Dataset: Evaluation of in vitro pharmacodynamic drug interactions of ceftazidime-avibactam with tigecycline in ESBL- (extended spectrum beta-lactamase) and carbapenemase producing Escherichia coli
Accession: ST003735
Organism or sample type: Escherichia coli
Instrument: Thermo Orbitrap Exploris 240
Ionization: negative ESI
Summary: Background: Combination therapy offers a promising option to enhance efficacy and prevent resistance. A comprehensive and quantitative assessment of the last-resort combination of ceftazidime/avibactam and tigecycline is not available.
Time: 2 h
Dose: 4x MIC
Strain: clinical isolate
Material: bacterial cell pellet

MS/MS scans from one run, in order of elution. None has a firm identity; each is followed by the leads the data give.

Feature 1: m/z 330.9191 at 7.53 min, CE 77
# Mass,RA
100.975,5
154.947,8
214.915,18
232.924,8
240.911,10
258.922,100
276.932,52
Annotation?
Reads as inorganic or metal-containing ion.

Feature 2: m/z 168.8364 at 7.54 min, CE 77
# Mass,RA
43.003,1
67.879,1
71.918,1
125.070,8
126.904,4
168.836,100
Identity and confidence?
Reads as inorganic or metal-containing ion. A better scan would help confirm this.

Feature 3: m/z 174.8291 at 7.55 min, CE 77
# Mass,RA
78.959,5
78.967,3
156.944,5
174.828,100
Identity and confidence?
Reads as inorganic or metal-containing ion. A better scan would help confirm this.

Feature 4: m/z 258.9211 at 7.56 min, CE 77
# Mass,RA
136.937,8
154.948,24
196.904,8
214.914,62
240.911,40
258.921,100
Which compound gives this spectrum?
Reads as inorganic or metal-containing ion.

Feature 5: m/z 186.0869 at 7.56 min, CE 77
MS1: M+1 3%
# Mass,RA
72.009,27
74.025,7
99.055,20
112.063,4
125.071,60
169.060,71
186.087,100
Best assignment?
Neutral losses: NH3 to 169.060.

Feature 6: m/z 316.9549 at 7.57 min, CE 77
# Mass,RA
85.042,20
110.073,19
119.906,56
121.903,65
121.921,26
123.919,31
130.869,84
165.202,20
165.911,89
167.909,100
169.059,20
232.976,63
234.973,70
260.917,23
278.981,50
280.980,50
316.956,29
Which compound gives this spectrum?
Reads as inorganic or metal-containing ion.

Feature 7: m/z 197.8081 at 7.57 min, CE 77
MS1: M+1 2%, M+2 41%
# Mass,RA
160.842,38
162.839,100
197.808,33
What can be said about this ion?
Reads as inorganic or metal-containing ion.

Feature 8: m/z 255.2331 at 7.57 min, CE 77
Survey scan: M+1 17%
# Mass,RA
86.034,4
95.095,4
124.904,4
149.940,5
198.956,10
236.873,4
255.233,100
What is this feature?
Best ion formula, uncertain: C16H31O2-.

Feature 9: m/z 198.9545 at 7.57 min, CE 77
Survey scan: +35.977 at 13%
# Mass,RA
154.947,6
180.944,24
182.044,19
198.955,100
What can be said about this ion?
Reads as inorganic or metal-containing ion.

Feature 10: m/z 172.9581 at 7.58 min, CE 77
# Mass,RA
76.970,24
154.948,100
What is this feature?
Reads as inorganic or metal-containing ion. A better scan would help confirm this. The spectrum may be mixed.

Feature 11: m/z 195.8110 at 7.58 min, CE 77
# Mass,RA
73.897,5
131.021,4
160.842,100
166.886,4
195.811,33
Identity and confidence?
Reads as inorganic or metal-containing ion.

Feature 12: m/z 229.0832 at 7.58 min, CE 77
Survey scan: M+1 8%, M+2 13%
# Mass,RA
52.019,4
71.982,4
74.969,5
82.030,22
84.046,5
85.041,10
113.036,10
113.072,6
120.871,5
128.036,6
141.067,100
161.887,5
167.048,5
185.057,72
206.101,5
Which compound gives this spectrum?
Likely CC(O)C(NC(=O)C1CCC(=O)N1)C(=O)O or a close isomer (C9H14N2O5, [M-H]-). Class: Carboxylic acids and derivatives.
Possible structures for C9H14N2O5 [M-H]- (probability): CC(O)C(NC(=O)C1CCC(=O)N1)C(=O)O (0.72); none of these (0.28)

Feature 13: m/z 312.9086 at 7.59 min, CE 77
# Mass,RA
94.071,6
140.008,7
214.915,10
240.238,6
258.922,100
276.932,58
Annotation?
Likely silver adduct ion: AgC8H4N3O2S-.

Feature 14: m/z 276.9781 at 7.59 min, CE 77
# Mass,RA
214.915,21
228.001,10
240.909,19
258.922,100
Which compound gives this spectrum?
Reads as inorganic or metal-containing ion.

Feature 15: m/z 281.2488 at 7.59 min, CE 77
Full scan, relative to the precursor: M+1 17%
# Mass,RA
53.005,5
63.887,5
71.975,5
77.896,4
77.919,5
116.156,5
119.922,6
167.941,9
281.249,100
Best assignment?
Best ion formula, uncertain: C18H33O2-.

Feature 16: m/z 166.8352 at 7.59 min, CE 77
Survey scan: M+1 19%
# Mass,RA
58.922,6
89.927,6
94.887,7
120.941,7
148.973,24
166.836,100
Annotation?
Reads as inorganic or metal-containing ion.

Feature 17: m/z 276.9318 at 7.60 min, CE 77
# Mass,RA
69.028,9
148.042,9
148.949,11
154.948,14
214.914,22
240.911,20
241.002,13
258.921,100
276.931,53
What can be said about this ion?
Neutral losses: H2O to 258.921. The spectrum may be mixed.

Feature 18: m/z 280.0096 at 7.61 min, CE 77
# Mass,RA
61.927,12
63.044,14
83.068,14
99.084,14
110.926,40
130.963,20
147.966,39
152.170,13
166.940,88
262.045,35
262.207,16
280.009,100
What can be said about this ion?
Reads as inorganic or metal-containing ion.

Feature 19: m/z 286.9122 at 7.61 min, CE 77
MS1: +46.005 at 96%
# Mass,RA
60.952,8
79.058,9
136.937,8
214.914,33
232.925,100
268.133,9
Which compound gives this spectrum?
Reads as inorganic or metal-containing ion.

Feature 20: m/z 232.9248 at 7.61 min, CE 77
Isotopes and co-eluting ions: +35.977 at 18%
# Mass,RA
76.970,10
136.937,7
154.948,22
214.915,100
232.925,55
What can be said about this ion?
Reads as inorganic or metal-containing ion.

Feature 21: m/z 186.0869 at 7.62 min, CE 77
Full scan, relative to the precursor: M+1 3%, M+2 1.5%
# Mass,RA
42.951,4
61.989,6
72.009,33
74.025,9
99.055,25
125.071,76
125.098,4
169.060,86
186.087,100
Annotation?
Neutral losses: NH3 to 169.060.

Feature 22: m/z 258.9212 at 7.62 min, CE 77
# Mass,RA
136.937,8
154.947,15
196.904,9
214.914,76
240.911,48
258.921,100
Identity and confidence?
Reads as inorganic or metal-containing ion.

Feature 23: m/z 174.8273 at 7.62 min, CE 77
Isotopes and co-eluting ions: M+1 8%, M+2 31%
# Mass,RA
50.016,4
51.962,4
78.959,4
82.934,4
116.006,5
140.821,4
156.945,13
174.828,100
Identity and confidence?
Reads as inorganic or metal-containing ion.

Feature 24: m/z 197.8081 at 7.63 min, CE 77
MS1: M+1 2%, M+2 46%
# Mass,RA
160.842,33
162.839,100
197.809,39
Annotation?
Reads as inorganic or metal-containing ion.

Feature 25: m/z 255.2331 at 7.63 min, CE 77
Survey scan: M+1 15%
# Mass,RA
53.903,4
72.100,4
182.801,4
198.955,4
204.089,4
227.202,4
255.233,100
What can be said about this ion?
Neutral losses: C2H4 to 227.202. Ion C16H31O2-, likely [M-H]- of C16H32O2; structure open.
